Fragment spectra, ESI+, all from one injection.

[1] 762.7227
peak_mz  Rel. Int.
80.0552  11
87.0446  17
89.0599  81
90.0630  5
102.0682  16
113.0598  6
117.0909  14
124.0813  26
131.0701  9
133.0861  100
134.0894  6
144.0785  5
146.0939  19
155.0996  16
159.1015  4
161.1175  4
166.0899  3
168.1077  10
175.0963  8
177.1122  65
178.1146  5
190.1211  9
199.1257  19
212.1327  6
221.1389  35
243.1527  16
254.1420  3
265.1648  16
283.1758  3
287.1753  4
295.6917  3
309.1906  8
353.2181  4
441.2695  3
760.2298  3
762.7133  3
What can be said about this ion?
By mass alone: 113.0598 C6H9O2+, 89.0599 C4H9O2+, 87.0446 C4H7O2+. Often a marker: 89.0599 (polyethylene glycol unit); isomers are possible. No formula scored well. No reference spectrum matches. tR 4.3 min.

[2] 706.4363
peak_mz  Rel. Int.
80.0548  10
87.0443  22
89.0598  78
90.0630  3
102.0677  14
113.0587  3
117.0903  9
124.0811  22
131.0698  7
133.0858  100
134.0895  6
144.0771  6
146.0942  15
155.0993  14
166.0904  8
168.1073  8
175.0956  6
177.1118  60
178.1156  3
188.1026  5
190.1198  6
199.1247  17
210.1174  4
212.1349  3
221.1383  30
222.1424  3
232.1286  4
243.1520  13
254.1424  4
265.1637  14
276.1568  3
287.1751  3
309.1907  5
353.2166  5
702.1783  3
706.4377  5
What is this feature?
Tentative composition C35H64NO13+. tR 4.2 min.
Assigned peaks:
  706.4377 = C35H64NO13+ precursor
  353.2166 = C16H33O8+
  309.1907 = C14H29O7+
  265.1637 = C12H25O6+
  175.0956 = C8H15O4+
  117.0903 = C6H13O2+
  89.0598 = C4H9O2+
  87.0443 = C4H7O2+

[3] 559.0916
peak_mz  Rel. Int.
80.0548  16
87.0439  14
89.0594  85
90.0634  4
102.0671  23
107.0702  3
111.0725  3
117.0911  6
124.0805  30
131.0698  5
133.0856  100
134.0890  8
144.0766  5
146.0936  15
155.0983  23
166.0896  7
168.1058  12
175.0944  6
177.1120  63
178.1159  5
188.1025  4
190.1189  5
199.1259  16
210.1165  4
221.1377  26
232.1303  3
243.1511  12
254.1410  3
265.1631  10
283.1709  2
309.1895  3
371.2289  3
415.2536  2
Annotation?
By mass alone: 117.0911 C6H13O2+, 89.0594 C4H9O2+, 87.0439 C4H7O2+. Often a marker: 89.0594 (polyethylene glycol unit); isomers are possible. No formula scored well. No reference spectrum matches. tR 4.0 min.

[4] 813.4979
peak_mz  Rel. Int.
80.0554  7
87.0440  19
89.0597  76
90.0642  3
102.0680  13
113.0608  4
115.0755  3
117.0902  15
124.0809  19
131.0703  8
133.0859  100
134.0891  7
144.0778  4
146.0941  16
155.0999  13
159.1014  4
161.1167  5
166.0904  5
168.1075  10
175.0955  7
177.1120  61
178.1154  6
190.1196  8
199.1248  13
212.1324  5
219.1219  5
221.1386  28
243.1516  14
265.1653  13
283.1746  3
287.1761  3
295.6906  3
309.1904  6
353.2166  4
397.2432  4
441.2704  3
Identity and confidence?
By mass alone: 89.0597 C4H9O2+, 87.0440 C4H7O2+. Often a marker: 89.0597 (polyethylene glycol unit); isomers are possible. No formula scored well. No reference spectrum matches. tR 4.3 min.

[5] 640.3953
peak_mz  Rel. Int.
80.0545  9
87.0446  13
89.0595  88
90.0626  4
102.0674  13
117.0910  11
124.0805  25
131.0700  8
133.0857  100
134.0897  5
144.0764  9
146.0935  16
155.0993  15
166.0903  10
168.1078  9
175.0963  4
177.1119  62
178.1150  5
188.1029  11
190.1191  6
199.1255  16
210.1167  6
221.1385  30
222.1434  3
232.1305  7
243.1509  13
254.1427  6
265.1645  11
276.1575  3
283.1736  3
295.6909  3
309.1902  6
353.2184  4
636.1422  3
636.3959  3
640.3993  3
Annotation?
By mass alone: 117.0910 C6H13O2+, 89.0595 C4H9O2+, 87.0446 C4H7O2+. Often a marker: 89.0595 (polyethylene glycol unit); isomers are possible. No formula scored well. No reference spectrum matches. tR 4.1 min.

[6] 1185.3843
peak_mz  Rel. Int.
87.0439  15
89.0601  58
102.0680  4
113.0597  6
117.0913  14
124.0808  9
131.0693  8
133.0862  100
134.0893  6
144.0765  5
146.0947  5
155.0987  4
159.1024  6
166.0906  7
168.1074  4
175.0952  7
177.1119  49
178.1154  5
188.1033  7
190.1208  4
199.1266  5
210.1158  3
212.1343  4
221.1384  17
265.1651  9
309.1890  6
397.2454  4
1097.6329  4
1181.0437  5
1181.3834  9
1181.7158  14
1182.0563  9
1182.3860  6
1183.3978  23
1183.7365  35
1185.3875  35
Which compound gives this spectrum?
By mass alone: 117.0913 C6H13O2+, 89.0601 C4H9O2+, 87.0439 C4H7O2+. Often a marker: 89.0601 (polyethylene glycol unit); isomers are possible. No formula scored well. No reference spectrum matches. tR 4.3 min.

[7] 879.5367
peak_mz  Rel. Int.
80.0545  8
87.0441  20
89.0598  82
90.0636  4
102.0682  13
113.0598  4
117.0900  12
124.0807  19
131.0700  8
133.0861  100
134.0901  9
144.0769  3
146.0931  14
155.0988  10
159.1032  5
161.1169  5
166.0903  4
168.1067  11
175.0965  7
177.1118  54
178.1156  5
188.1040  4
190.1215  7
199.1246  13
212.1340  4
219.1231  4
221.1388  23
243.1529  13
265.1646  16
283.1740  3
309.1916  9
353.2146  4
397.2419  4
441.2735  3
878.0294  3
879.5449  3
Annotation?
By mass alone: 89.0598 C4H9O2+, 87.0441 C4H7O2+. Often a marker: 89.0598 (polyethylene glycol unit); isomers are possible. No formula scored well. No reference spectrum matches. tR 4.3 min.

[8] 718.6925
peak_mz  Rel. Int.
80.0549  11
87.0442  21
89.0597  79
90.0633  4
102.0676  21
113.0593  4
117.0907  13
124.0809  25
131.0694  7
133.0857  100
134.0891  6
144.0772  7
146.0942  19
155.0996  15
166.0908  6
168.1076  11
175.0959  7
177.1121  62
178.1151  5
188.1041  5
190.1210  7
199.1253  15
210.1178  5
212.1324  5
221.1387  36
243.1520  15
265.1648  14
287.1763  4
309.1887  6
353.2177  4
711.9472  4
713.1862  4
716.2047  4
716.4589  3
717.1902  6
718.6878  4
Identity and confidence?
By mass alone: 89.0597 C4H9O2+, 87.0442 C4H7O2+. Often a marker: 89.0597 (polyethylene glycol unit); isomers are possible. No formula scored well. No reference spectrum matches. tR 4.2 min.

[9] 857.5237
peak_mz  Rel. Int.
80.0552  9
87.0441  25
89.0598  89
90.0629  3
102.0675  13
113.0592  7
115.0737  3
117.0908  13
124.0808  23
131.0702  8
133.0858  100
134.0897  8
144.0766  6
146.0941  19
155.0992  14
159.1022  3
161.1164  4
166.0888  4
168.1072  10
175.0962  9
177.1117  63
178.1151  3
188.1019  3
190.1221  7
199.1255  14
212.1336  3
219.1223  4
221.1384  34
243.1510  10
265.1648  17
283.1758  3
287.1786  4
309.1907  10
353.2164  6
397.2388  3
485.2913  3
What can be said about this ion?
By mass alone: 89.0598 C4H9O2+, 87.0441 C4H7O2+. Often a marker: 89.0598 (polyethylene glycol unit); isomers are possible. No formula scored well. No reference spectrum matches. tR 4.3 min.

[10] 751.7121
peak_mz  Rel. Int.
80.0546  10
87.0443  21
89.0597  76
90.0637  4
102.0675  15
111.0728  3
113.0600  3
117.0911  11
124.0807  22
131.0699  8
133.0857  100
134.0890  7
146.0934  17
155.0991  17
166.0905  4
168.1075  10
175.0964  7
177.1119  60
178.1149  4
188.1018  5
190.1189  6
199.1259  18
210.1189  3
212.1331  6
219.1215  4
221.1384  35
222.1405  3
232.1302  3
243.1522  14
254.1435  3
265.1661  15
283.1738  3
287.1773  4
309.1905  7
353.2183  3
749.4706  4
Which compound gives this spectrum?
By mass alone: 117.0911 C6H13O2+, 89.0597 C4H9O2+, 87.0443 C4H7O2+. Often a marker: 89.0597 (polyethylene glycol unit); isomers are possible. No formula scored well. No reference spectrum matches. tR 4.2 min.

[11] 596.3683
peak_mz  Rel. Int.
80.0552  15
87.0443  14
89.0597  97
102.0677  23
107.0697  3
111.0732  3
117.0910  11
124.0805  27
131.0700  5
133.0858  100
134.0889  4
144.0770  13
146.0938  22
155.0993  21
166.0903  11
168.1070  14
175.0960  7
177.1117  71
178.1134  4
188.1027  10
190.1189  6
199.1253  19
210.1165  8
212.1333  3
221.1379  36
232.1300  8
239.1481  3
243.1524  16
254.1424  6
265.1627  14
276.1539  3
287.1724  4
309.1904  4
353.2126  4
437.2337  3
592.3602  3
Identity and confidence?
By mass alone: 117.0910 C6H13O2+, 89.0597 C4H9O2+, 87.0443 C4H7O2+. Often a marker: 89.0597 (polyethylene glycol unit); isomers are possible. No formula scored well. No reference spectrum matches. tR 4.1 min.

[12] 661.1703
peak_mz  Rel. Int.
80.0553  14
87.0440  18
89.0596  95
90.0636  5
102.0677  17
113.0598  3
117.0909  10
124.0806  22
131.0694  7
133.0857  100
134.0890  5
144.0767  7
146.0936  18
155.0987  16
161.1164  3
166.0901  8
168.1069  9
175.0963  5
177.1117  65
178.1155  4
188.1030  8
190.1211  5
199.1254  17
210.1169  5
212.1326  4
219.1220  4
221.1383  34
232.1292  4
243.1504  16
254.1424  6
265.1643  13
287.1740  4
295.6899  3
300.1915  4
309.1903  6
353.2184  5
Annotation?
By mass alone: 89.0596 C4H9O2+, 87.0440 C4H7O2+. Often a marker: 89.0596 (polyethylene glycol unit); isomers are possible. No formula scored well. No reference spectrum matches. tR 4.2 min.

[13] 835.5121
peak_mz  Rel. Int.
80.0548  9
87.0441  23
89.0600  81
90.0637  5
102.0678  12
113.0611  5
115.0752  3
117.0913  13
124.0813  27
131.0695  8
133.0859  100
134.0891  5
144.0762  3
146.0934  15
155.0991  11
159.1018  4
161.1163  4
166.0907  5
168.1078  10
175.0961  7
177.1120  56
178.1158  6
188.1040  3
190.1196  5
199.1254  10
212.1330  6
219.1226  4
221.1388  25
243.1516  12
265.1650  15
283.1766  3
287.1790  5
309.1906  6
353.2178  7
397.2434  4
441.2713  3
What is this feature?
By mass alone: 117.0913 C6H13O2+, 89.0600 C4H9O2+, 87.0441 C4H7O2+. Often a marker: 89.0600 (polyethylene glycol unit); isomers are possible. No formula scored well. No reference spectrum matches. tR 4.3 min.

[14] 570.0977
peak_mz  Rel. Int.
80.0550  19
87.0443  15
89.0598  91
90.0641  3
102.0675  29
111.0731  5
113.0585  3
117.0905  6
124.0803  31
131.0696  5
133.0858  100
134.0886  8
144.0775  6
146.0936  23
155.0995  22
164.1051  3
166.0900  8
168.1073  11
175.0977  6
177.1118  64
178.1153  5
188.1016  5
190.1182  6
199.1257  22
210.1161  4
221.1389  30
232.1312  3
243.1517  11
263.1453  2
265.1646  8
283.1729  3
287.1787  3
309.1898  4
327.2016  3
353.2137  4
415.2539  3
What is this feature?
By mass alone: 89.0598 C4H9O2+, 87.0443 C4H7O2+. Often a marker: 89.0598 (polyethylene glycol unit); isomers are possible. No formula scored well. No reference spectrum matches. tR 4.1 min.

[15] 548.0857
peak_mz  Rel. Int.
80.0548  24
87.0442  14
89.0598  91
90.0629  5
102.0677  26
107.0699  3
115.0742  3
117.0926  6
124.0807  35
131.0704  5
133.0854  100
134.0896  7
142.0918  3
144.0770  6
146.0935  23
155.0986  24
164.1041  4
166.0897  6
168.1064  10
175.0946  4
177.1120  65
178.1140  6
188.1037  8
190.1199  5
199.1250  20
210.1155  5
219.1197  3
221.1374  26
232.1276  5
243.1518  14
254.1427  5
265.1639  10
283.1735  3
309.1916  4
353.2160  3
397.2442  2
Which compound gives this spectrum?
By mass alone: 89.0598 C4H9O2+, 87.0442 C4H7O2+. Often a marker: 89.0598 (polyethylene glycol unit); isomers are possible. No formula scored well. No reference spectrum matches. tR 4.0 min.

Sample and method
Species: Homo sapiens
Acquired on: maXis impact HD
Preparation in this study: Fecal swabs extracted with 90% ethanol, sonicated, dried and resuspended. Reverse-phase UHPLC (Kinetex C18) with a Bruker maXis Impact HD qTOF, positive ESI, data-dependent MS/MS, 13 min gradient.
Material: stool (fecal swab)
Method: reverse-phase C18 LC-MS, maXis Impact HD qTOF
Extract: 90% ethanol-water
Study: American Gut Phase 1 - Metabolomics
Keywords: human, stool, fecal, metabolome
